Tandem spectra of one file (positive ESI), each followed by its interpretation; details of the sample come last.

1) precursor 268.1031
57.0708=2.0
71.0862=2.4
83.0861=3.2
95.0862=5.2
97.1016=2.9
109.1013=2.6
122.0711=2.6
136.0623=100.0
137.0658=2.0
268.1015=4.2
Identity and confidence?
Likely Adenosine, Nc1ncnc2c1ncn2C1OC(CO)C(O)C1O or a close isomer (C10H13N5O4, [M+H]+). Class: Purine nucleosides. It comes off at 134 s. CE 30.
Peaks: 95.0862: C7H11+; 136.0623: C5H6N5+
Candidates for C10H13N5O4 [M+H]+, with the chance of each: 0.40 Adenosine, Nc1ncnc2c1ncn2C1OC(CO)C(O)C1O; 0.60 something else

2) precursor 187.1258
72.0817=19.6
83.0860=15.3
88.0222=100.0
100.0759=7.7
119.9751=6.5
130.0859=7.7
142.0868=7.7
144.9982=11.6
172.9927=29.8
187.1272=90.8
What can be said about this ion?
Ion formula probably C9H19N2S+. It comes off at 136 s. CE 30.
Peaks: 72.0817: C4H10N+; 83.0860: C6H11+; 88.0222: C3H6NS+ (C6H13N lost); 187.1272: precursor
Candidates for C9H18N2S [M+H]+, with the chance of each: 0.35 3-cyclohexyl-1,1-dimethylthiourea, CN(C)C(=S)NC1CCCCC1; 0.65 something else

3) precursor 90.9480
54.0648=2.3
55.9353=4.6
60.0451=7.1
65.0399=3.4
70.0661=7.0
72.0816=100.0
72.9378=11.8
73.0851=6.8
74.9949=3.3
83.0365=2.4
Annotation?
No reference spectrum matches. Formula: undetermined. Losses from the precursor: H2O to 72.9378. It comes off at 139 s. CE 30.

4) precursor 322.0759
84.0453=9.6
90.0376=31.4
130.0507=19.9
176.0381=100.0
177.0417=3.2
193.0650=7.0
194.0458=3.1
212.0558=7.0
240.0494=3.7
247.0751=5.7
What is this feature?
The ion is C11H16NO10+. A better scan would help confirm this. Much of the strong signal is not assigned to this ion. It comes off at 138 s. CE 30.

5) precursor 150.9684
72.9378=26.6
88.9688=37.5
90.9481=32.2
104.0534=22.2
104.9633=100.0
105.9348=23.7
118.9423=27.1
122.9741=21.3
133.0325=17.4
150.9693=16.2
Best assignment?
Reads as inorganic or metal-containing ion. It comes off at 137 s. CE 30.

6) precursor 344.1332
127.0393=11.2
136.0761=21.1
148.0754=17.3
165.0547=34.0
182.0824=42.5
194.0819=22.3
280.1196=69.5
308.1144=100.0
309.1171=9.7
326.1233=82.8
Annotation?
Likely N-Fructosyl tyrosine, O=C(O)C(Cc1ccc(O)cc1)NCC1(O)OC(CO)C(O)C1O or a close isomer (C15H21NO8, [M+H]+). It comes off at 136 s. CE 30.
Peaks: 127.0393: C6H7O3+; 136.0761: C8H10NO+; 148.0754: C9H10NO+; 165.0547: C9H9O3+; 182.0824: C9H12NO3+; 194.0819: C10H12NO3+; 280.1196: C14H18NO5+ (CH2O2 + H2O lost); 308.1144: C15H18NO6+ (2 H2O lost)
Candidates for C15H21NO8 [M+H]+, with the chance of each: 0.15 N-(1-deoxy-fructopyranos-1-yl)-tyrosine betaine, O=C(O)C(Cc1ccc(O)cc1)NCC1(O)OCC(O)C(O)C1O; 0.11 N-Fructosyl tyrosine, O=C(O)C(Cc1ccc(O)cc1)NCC1(O)OC(CO)C(O)C1O; 0.03 O=C(O)C(Cc1ccc(O)cc1)NCC(=O)C(O)C(O)C(O)CO; 0.71 something else

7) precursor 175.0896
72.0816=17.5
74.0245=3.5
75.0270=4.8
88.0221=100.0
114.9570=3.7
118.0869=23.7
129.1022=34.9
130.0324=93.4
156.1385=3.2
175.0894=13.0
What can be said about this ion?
Likely formula C7H14N2OS ([M+H]+, ion C7H15N2OS+). It comes off at 141 s. CE 30.
Peaks: 72.0816: C4H10N+; 75.0270: C3H7S+; 88.0221: C3H6NS+ (C4H9NO lost); 129.1022: C6H13N2O+ (CH2S lost); 130.0324: C5H8NOS+ (C2H7N lost); 175.0894: precursor
Candidates for C7H14N2OS [M+H]+, with the chance of each: 0.36 N,N-dimethylmorpholine-4-carbothioamide, CN(C)C(=S)N1CCOCC1; 0.64 something else

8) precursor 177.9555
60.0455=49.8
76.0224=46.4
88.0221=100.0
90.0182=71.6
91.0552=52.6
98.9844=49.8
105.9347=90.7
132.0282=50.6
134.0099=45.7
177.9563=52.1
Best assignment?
Reads as inorganic or metal-containing ion. It comes off at 135 s. CE 30.

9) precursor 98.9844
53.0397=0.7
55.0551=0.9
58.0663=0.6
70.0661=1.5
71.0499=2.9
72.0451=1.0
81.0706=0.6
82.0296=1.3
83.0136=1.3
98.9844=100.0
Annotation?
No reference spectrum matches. Formula: undetermined. It comes off at 136 s. CE 30.

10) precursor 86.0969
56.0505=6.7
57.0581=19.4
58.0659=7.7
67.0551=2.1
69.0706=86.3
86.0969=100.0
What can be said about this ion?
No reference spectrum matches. Formula: undetermined. Losses from the precursor: NH3 to 69.0706. By mass alone: 69.0706 C5H9+. It comes off at 141 s. CE 30.

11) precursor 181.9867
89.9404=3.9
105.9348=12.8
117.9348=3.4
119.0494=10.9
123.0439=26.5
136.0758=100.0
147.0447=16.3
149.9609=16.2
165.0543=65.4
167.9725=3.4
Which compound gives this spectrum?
Reads as inorganic or metal-containing ion. A better scan would help confirm this. It comes off at 138 s. CE 30.

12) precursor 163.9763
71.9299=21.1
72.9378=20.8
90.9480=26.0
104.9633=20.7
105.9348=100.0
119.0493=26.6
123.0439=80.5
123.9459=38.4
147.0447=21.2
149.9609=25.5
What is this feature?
Reads as inorganic or metal-containing ion. It comes off at 136 s. CE 30.

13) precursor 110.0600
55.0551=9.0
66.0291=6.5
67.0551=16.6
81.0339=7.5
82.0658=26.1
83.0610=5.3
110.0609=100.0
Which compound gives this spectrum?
Ion formula probably C6H8NO+. It comes off at 141 s. CE 30.
Peaks: 55.0551: C4H7+ (C2HNO lost); 67.0551: C5H7+ (HNCO lost); 81.0339: C5H5O+ (CH3N lost); 82.0658: C5H8N+ (CO lost); 110.0609: precursor

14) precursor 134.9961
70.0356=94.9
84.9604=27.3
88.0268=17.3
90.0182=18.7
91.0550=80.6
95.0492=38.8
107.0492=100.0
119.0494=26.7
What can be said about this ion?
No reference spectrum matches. Formula: undetermined. It comes off at 141 s. CE 30.

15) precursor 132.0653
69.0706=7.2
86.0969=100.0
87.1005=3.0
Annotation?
The ion is C5H10NO3+. Much of the strong signal is not assigned to this ion. It comes off at 141 s. CE 30.

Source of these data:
Species: Homo sapiens
Acquired on: Agilent 6545 QTOF
Extract: 80% methanol
Strain: MDA-MB-231
Genotype: KDM2B knockdown (shKDM2B)
Material: breast cancer cells
Sample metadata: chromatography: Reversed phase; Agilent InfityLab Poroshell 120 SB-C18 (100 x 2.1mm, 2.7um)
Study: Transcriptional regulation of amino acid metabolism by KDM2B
